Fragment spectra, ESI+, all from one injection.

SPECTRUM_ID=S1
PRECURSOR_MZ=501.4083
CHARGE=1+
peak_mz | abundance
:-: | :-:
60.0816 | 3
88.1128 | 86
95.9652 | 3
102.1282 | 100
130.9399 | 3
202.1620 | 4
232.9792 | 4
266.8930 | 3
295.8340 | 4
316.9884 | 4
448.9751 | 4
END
Formula candidates: C28H57N2O3S+ (score 0.08, explains 56%). RT = 280 s Collision energy 30.

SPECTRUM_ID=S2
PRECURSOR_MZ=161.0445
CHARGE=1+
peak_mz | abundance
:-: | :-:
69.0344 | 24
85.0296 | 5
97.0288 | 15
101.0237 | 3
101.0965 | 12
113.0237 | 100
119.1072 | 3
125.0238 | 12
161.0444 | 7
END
Tentative composition C6H9O5+. Confidence 0.88. RT = 283 s Collision energy 30.
Ranked candidates for C6H8O5 [M+H]+: 2-(1,2-dihydroxyethyl)-4-hydroxy-2H-furan-5-one, O=C1OC(C(O)CO)C=C1O: 0.13; 2-[(1S)-1,2-dihydroxyethyl]-3-hydroxy-2H-furan-5-one, O=C1C=C(O)C(C(O)CO)O1: 0.05; none of these: 0.82
Peaks: 69.0344 C4H5O+ (loss of C2H4O4); 85.0296 C4H5O2+ (loss of C2H4O3); 97.0288 C5H5O2+ (loss of CH2O2 + H2O); 113.0237 C5H5O3+ (loss of CH4O2); 125.0238 C6H5O3+ (loss of 2 H2O); 161.0444 precursor

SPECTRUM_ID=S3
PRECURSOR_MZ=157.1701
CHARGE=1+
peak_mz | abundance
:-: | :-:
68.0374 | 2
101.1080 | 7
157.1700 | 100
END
Tentative composition C9H21N2+. This scan alone may not settle the call. Confidence 0.90. RT = 288 s Collision energy 30.
Peaks: 101.1080 C5H13N2+ (loss of C4H8); 157.1700 precursor

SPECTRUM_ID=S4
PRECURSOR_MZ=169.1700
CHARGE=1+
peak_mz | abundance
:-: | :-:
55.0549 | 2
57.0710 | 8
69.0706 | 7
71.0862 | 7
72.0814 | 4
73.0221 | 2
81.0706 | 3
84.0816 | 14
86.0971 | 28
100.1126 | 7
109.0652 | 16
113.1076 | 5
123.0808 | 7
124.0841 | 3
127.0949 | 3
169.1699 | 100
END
Ion C10H21N2+, likely [M+H]+ of C10H20N2; structure open. Confidence 0.73. RT = 282 s Collision energy 30.
Peaks: 55.0549 C4H7+ (loss of C6H14N2); 57.0710 C4H9+ (loss of C6H12N2); 69.0706 C5H9+ (loss of C5H12N2); 71.0862 C5H11+ (loss of C5H10N2); 72.0814 C4H10N+ (loss of C6H11N); 81.0706 C6H9+ (loss of C4H12N2); 84.0816 C5H10N+ (loss of C5H11N); 86.0971 C5H12N+ (loss of C5H9N); 100.1126 C6H14N+ (loss of C4H7N); 113.1076 C6H13N2+ (loss of C4H8); 169.1699 precursor

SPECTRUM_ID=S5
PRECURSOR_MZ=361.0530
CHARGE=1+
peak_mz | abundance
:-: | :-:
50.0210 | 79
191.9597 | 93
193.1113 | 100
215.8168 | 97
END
Tentative composition C12H18KO10+. Another ion of the same compound would help confirm this. Some main peaks are unassigned, so the spectrum may be mixed. RT = 285 s Collision energy 30.

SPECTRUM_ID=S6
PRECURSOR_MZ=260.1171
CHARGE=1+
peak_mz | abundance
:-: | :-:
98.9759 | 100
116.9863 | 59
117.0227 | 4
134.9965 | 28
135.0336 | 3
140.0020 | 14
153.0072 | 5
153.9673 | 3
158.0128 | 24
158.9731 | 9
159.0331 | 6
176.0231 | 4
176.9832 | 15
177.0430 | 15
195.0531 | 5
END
Likely calcium adduct ion: CaC10H22NO4+. Confidence 0.93. RT = 287 s Collision energy 30.

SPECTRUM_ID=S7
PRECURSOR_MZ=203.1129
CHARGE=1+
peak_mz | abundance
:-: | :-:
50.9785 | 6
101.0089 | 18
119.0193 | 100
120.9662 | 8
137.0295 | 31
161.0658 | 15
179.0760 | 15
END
Likely magnesium adduct ion: MgC8H19O4+. Confidence 0.80. RT = 288 s Collision energy 30.

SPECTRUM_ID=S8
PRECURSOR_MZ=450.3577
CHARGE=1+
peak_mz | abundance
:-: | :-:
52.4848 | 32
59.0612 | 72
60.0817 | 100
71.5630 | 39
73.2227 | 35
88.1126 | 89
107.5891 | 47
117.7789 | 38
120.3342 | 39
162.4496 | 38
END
Tentative composition C27H48NO4+. Another ion of the same compound would help confirm this. Some main peaks are unassigned, so the spectrum may be mixed. The spectrum may be mixed. RT = 280 s Collision energy 30.

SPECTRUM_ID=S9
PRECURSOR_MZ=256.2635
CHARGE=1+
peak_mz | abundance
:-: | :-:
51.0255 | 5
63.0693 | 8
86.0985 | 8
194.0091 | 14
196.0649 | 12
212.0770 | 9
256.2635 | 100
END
Ion formula C16H34NO+; adduct and structure open. This scan alone may not settle the call. RT = 282 s Collision energy 30.

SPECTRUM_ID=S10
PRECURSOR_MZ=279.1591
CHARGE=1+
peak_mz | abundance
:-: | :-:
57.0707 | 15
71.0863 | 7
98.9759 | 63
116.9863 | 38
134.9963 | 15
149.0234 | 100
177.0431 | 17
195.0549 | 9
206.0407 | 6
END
Ion C16H23O4+, likely [M+H]+ of C16H22O4; structure open. Some main peaks are unassigned, so the spectrum may be mixed. RT = 285 s Collision energy 30.

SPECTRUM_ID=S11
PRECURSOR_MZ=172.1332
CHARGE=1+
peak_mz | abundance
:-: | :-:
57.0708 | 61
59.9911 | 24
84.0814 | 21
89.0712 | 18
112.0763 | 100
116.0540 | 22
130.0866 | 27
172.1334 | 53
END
Ion C9H18NO2+, likely [M+H]+ of C9H17NO2; structure open. Confidence 0.72. The spectrum may be mixed. RT = 279 s Collision energy 30.
Peaks: 57.0708 C4H9+ (loss of C5H9NO2); 84.0814 C5H10N+ (loss of C4H8O2); 112.0763 C6H10NO+ (loss of C3H8O); 130.0866 C6H12NO2+ (loss of C3H6); 172.1334 precursor

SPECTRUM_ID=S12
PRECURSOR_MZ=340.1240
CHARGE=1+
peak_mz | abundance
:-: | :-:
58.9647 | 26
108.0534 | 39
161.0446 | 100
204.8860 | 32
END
Tentative composition C12H22NO10+. Another ion of the same compound would help confirm this. Confidence 0.86. RT = 287 s Collision energy 30.
Peaks: 161.0446 C6H9O5+ (loss of C6H13NO5)

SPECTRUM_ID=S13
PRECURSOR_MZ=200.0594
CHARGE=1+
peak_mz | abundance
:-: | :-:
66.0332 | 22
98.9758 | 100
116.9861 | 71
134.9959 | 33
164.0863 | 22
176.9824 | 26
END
Likely calcium adduct ion: CaC7H14NO3+. Confidence 0.78. The spectrum may be mixed. RT = 286 s Collision energy 30.

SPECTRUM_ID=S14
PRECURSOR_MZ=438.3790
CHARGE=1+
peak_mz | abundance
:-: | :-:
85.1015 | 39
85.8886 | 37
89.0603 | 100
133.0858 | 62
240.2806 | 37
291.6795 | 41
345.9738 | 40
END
Ion C23H52NO6+, likely [M+NH4]+ of C23H48O6; structure open. Class: Organooxygen compounds. This scan alone may not settle the call. Confidence 0.92. RT = 286 s Collision energy 30.
Ranked candidates for C23H48O6 [M+NH4]+: 2-[2-[2-[2-(2-tridecoxyethoxy)ethoxy]ethoxy]ethoxy]ethanol, CCCCCCCCCCCCCOCCOCCOCCOCCOCCO: 0.30; none of these: 0.70
Peaks: 85.1015 C6H13+

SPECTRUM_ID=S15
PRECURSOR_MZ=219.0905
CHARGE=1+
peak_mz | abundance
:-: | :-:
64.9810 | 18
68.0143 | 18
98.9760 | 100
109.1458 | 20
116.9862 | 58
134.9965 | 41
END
Likely calcium adduct ion: CaC8H19O4+. This scan alone may not settle the call. Confidence 0.90. The spectrum may be mixed. RT = 287 s Collision energy 30.

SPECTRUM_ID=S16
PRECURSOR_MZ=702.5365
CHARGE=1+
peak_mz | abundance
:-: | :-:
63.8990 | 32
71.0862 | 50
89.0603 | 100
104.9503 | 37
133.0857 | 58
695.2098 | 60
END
Tentative composition C35H76NO12+. This scan alone may not settle the call. Confidence 0.70. RT = 281 s Collision energy 30.
Peaks: 71.0862 C5H11+; 89.0603 C4H9O2+; 133.0857 C6H13O3+

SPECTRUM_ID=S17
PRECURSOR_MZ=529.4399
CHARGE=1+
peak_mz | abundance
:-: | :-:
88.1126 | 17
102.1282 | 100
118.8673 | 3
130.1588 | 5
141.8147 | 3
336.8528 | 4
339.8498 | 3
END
Unknown. RT = 281 s Collision energy 30.

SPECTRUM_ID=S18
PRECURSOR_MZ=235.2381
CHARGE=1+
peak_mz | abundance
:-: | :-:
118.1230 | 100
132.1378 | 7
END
Tentative composition C12H31N2O2+. This scan alone may not settle the call. Confidence 0.79. RT = 287 s Collision energy 30.
Peaks: 118.1230 C6H16NO+ (loss of C6H15NO)

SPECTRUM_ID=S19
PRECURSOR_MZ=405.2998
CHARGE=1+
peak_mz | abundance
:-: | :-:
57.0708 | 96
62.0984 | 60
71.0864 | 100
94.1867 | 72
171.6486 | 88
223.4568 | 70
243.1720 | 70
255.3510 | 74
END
Ion formula C25H41O4+; adduct and structure open. This scan alone may not settle the call. Some main peaks are unassigned, so the spectrum may be mixed. RT = 282 s Collision energy 30.

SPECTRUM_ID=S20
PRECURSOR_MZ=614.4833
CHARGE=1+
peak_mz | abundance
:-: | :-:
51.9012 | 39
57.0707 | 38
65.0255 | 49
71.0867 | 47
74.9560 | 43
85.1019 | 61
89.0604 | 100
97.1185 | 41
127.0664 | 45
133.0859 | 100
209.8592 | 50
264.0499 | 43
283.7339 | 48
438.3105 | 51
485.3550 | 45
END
Tentative composition C31H68NO10+. RT = 280 s Collision energy 30.

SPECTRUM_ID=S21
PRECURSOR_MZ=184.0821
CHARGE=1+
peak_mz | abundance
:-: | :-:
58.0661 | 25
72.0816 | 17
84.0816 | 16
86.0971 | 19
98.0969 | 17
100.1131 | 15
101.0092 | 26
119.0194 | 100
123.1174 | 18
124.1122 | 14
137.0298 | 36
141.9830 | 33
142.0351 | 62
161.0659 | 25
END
Neutral losses: C3H6 to 142.0351. RT = 288 s Collision energy 30.

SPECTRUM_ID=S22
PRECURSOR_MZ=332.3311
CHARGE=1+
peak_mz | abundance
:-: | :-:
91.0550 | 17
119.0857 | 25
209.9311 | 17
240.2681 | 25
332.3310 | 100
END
[M]+ of C23H42N; probably Benzyl-dimethyl-tetradecylammonium, CCCCCCCCCCCCCC[N+](C)(C)Cc1ccccc1 or a near isomer. Class: Benzene and substituted derivatives. Confidence 0.84. RT = 286 s Collision energy 30.
Ranked candidates for C23H42N [M]+: Benzyl-dimethyl-tetradecylammonium, CCCCCCCCCCCCCC[N+](C)(C)Cc1ccccc1: 0.48; benzyl-ethyl-methyl-tridecylazanium, CCCCCCCCCCCCC[N+](C)(CC)Cc1ccccc1: 0.05; none of these: 0.47
Peaks: 91.0550 C7H7+; 119.0857 C9H11+; 332.3310 precursor

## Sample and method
Organism: Homo sapiens
MS platform: Thermo Q Exactive Orbitrap
Sample metadata: material: whole blood; extract: methanol; method: reversed-phase C18, positive mode; clinical group: maple syrup urine disease; sample source: Whole blood; disease state: MSUD
Dataset: Untargeted lipidomics characterization of blood samples from patients with maple syrup urine disease (MSUD) in comparison to healthy controls
